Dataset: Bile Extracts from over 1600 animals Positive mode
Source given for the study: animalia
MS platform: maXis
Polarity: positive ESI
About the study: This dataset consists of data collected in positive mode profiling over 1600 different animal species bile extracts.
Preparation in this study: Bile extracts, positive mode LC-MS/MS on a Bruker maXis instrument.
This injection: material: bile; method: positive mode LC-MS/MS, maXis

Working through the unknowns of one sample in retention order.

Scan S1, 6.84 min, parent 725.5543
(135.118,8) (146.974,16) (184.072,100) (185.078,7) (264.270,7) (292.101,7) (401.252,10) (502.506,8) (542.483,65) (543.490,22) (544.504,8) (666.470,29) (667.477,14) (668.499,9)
Tentative composition C41H78N2O6P+.

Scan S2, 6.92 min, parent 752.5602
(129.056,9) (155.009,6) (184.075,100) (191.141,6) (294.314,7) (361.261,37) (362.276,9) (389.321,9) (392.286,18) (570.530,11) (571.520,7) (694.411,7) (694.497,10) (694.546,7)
Tentative composition C43H79NO7P+.
Peak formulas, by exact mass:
- 184.075 C12H10NO+
- 294.314 C20H40N+
- 361.261 C22H35NO3+•
- 389.321 C29H41+

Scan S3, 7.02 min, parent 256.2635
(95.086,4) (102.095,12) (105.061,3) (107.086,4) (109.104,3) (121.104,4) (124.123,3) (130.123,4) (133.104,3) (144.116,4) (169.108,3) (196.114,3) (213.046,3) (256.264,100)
Composition C16H34NO+; not identified further. A better scan would help confirm this.

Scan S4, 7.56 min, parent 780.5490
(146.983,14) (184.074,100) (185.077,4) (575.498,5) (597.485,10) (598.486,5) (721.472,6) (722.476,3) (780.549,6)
Tentative composition C42H80NNaO8P+. Likely class: Glycerophospholipids.
Peak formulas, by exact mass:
- 146.983 C2H5NaO4P+
- 780.549 C42H80NNaO8P+ (precursor)

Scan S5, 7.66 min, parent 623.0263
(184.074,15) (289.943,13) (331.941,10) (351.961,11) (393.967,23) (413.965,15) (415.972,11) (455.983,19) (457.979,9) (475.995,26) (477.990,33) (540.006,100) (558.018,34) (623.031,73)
Reads as inorganic or metal-containing ion.

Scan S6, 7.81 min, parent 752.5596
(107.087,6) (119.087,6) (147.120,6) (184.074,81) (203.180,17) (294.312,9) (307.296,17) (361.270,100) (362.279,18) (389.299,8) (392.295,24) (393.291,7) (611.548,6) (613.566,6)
Composition C43H79NO7P+; not identified further. A better scan would help confirm this.

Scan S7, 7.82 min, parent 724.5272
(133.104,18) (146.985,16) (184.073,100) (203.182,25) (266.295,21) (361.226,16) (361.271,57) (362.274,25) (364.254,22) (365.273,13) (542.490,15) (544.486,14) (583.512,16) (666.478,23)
Tentative composition C41H75NO7P+. Likely class: Glycerophospholipids.
Peak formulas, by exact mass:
- 146.985 C4H4O4P+
- 184.073 C5H15NO4P+
- 361.226 C21H31NO4+•
- 365.273 C25H35NO+•
- 583.512 C39H67O3+ loss of C2H8NO4P

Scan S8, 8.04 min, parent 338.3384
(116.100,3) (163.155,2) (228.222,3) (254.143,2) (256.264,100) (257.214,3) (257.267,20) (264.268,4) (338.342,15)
[M+H]+ of C22H43NO; probably N-cyclohexylhexadecanamide, CCCCCCCCCCCCCCCC(=O)NC1CCCCC1 or a near isomer.
Peak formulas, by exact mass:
- 256.264 C16H34NO+ loss of C6H10
- 338.342 C22H44NO+ (precursor)
Possible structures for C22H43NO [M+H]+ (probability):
- N-cyclohexylhexadecanamide, CCCCCCCCCCCCCCCC(=O)NC1CCCCC1, p=0.74
- not listed, p=0.26

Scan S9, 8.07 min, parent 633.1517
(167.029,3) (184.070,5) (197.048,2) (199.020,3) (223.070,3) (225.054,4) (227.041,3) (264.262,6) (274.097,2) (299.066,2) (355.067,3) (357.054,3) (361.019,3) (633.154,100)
Reads as siloxane background ion. A better scan would help confirm this.

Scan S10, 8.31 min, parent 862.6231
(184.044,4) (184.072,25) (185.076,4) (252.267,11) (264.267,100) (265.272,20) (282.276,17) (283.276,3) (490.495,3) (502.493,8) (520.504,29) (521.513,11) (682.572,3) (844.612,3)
Probably Hex2Cer 34:1;O2, C46H87NO13, as [M+H]+. A better scan would help confirm this.
Peak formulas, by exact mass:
- 184.072 C9H12O4+•
- 252.267 C17H34N+
- 264.267 C18H34N+

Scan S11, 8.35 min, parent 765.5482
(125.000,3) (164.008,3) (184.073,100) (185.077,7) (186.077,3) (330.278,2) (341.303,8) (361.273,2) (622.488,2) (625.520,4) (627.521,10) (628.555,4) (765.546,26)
A weak lead: SM 38:6;O3, C43H77N2O7P, [M+H]+. A better scan would help confirm this.
Peak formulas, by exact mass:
- 184.073 C5H15NO4P+
- 341.303 C21H41O3+
- 765.546 C43H78N2O7P+ (precursor)

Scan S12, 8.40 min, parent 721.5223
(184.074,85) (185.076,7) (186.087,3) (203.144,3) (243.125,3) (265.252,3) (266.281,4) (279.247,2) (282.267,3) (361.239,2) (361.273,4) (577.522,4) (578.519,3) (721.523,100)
A weak lead: SM 36:6;O2, C41H73N2O6P, [M+H]+. A better scan would help confirm this.
Peak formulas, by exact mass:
- 361.273 C23H37O3+
- 721.523 C41H74N2O6P+ (precursor)

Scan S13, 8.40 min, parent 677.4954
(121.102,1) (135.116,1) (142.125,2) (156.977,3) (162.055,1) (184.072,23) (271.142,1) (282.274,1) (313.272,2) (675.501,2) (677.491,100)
Small ions: 135.116 C10H15+, 121.102 C9H13+.

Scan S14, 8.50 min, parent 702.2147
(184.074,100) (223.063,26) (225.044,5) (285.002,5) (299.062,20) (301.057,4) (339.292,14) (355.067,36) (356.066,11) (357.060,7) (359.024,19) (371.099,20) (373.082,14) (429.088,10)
Reads as siloxane background ion. A better scan would help confirm this.

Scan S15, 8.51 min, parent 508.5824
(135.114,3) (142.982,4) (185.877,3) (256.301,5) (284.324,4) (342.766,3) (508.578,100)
Tentative composition C35H74N+. A better scan would help confirm this.

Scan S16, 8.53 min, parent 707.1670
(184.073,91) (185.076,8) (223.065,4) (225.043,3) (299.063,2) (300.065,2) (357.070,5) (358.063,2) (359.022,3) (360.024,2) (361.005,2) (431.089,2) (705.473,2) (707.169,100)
Reads as siloxane background ion. A better scan would help confirm this.

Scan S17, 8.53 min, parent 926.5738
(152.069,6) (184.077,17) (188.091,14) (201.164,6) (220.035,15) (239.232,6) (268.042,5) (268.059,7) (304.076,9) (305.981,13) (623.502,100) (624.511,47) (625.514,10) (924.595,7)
Tentatively CCC=CCC=CCC=CCC=CCC=CCC=CCCC(=O)OC(COC(=O)CCCCCCCCCCCCCCC)COP(=O)(O)OCCNCC1(O)OCC(O)C(O)C1O or a related isomer (C49H84NO13P, [M+H]+). Likely class: Glycerophospholipids.
Peak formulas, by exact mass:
- 184.077 C12H10NO+
- 188.091 C8H14NO4+
- 201.164 C15H21+
- 268.042 C4H15NO10P+
- 624.511 C37H71NO4P+
Possible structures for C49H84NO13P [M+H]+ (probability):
- CCC=CCC=CCC=CCC=CCC=CCC=CCCC(=O)OC(COC(=O)CCCCCCCCCCCCCCC)COP(=O)(O)OCCNCC1(O)OCC(O)C(O)C1O, p=0.52
- not listed, p=0.48

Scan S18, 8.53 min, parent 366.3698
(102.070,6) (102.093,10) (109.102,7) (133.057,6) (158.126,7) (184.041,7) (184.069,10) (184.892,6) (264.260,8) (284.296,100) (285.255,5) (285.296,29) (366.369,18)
Ion C24H48NO+, likely [M+H]+ of C24H47NO; structure open. A better scan would help confirm this.
Peak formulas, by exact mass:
- 109.102 C8H13+
- 284.296 C18H38NO+ loss of C6H10
- 366.369 C24H48NO+ (precursor)
Possible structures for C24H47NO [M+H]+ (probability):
- N-cyclohexyloctadecanamide, CCCCCCCCCCCCCCCCCC(=O)NC1CCCCC1, p=0.46
- not listed, p=0.54

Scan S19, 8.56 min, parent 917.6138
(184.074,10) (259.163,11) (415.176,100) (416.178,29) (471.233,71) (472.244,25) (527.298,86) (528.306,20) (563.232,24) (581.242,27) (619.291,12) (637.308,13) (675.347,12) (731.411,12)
Tentatively CC(C)(C)c1cc(CCC(=O)OCC(CO)(COC(=O)CCc2cc(C(C)(C)C)c(O)c(C(C)(C)C)c2)COC(=O)CCc2cc(C(C)(C)C)c(O)c(C(C)(C)C)c2)cc(C(C)(C)C)c1O (C56H84O10, [M+H]+). A better scan would help confirm this.
Peak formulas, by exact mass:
- 184.074 C9H12O4+•
- 415.176 C23H27O7+
- 471.233 C34H31O2+
- 472.244 C27H36O7+•
- 527.298 C31H43O7+
- 528.306 C31H44O7+•
- 563.232 C32H35O9+
- 581.242 C32H37O10+
- 619.291 C36H43O9+
- 731.411 C44H59O9+ loss of C12H26O
Possible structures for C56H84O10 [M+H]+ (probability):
- CC(C)(C)c1cc(CCC(=O)OCC(CO)(COC(=O)CCc2cc(C(C)(C)C)c(O)c(C(C)(C)C)c2)COC(=O)CCc2cc(C(C)(C)C)c(O)c(C(C)(C)C)c2)cc(C(C)(C)C)c1O, p=0.65
- not listed, p=0.35

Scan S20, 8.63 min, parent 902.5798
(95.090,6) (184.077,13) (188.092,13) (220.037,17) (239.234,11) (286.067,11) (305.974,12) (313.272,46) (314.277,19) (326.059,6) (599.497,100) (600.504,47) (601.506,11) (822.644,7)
Tentatively CCCCCC=CCC=CCC=CCC=CCCCC(=O)OC(COC(=O)CCCCCCCCCCCCCCC)COP(=O)(O)OCCNCC1(O)OCC(O)C(O)C1O or a related isomer (C47H84NO13P, [M+H]+). Likely class: Glycerophospholipids.
Peak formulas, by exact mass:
- 184.077 C12H10NO+
- 188.092 C8H14NO4+
- 220.037 C7H11NO5P+
- 313.272 C19H37O3+
Possible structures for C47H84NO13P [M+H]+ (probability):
- CCCCCC=CCC=CCC=CCC=CCCCC(=O)OC(COC(=O)CCCCCCCCCCCCCCC)COP(=O)(O)OCCNCC1(O)OCC(O)C(O)C1O, p=0.55
- not listed, p=0.45

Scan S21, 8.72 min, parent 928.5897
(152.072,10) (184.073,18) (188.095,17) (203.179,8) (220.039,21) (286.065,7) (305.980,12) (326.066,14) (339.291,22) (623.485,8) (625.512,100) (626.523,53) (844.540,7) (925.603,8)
Tentative composition C49H87NO13P+. Likely class: Glycerophospholipids.
Peak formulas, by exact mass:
- 184.073 C5H15NO4P+
- 203.179 C15H23+
- 623.485 C37H67O7+
- 844.540 C44H79NO12P+ loss of C5H8O

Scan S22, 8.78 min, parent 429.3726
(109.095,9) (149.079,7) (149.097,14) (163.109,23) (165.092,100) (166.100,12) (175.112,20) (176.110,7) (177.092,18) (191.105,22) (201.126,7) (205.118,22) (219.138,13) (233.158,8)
Composition C29H49O2+; not identified further. A better scan would help confirm this.

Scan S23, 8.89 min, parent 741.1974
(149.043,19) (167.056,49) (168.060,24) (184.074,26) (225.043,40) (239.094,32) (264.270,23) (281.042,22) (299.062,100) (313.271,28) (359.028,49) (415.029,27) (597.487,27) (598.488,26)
Reads as siloxane background ion. A better scan would help confirm this.

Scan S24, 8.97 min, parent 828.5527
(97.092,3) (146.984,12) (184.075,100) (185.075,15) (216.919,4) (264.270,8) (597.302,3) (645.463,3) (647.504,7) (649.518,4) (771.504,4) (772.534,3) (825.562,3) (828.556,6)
Probably PC 40:9, C48H78NO8P, as [M+H]+.
Peak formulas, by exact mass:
- 146.984 C4H4O4P+
- 264.270 C18H34N+
- 828.556 C48H79NO8P+ (precursor)

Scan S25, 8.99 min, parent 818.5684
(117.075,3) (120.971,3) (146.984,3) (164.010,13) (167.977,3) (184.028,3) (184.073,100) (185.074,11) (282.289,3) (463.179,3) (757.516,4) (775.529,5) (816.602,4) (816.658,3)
Ion C47H81NO8P+, likely [M+H]+ of C47H80NO8P; structure open. Likely class: Glycerophospholipids.
Peak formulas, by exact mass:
- 164.010 C4H7NO4P+
- 184.073 C5H15NO4P+
- 775.529 C45H76O8P+ loss of C2H5N

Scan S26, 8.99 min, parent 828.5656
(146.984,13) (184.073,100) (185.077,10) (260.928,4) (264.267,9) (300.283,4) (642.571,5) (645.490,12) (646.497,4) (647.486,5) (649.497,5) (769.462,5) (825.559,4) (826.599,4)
Tentative composition C45H83NO10P+.
Peak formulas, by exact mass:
- 146.984 C4H4O4P+
- 184.073 C5H15NO4P+
- 264.267 C18H34N+
- 646.497 C39H69NO4P+ loss of C6H14O6
- 647.486 C39H67O7+ loss of C6H16NO3P
- 649.497 C39H70O5P+ loss of C6H13NO5

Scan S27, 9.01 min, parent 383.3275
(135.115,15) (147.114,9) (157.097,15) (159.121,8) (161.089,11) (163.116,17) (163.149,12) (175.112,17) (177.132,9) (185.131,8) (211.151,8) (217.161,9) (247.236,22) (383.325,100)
Small ions: 163.149 C12H19+.

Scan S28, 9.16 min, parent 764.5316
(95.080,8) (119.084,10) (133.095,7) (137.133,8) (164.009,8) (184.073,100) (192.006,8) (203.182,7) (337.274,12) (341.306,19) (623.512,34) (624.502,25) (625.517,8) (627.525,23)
Losses from the precursor: C2H8NO4P to 623.512. Small ions: 137.133 C10H17+.

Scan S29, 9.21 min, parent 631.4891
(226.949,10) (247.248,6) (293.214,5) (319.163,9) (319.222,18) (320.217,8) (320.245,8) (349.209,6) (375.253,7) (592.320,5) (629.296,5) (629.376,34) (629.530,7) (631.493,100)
Tentative composition C37H68NaO6+. A better scan would help confirm this.
